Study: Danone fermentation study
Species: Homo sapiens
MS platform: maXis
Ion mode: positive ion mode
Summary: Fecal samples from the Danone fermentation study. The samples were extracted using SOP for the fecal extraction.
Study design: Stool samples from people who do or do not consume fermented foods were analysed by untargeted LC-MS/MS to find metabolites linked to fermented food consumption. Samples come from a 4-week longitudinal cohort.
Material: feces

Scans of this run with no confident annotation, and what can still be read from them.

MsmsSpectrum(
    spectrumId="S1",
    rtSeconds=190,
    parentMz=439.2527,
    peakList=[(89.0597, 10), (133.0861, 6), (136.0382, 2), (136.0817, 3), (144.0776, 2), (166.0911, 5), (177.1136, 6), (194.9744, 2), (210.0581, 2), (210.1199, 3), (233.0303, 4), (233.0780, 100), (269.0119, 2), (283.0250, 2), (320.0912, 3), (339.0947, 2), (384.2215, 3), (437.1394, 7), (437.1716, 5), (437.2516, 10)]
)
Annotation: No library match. No confident formula. Small ions: 133.0861 C6H13O3+, 89.0597 C4H9O2+.

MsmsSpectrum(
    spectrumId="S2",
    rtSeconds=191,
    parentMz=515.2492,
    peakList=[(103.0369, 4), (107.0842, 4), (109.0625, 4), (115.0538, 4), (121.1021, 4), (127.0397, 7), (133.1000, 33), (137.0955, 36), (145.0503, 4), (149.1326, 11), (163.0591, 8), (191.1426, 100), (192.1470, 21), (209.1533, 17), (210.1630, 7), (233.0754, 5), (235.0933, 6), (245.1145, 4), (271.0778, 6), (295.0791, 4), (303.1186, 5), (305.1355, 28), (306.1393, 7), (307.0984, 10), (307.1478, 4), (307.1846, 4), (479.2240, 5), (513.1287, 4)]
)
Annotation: Ion formula C25H39O11+; adduct and structure open. A better scan would help confirm this.
Peaks: 127.0397 C6H7O3+; 133.1000 C10H13+; 137.0955 C9H13O+; 149.1326 C11H17+; 163.0591 C6H11O5+; 191.1426 C13H19O+; 209.1533 C13H21O2+

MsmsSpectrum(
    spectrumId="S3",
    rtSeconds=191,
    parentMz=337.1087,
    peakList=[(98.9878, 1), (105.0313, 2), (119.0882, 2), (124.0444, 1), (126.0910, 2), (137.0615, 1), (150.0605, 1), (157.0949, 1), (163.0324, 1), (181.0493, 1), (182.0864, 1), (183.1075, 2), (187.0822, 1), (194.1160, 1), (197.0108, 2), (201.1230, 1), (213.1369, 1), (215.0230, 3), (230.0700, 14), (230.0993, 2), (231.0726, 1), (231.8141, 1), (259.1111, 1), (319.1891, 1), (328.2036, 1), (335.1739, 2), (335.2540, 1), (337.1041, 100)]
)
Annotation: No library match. No confident formula. Small ions: 126.0910 C7H12NO+.
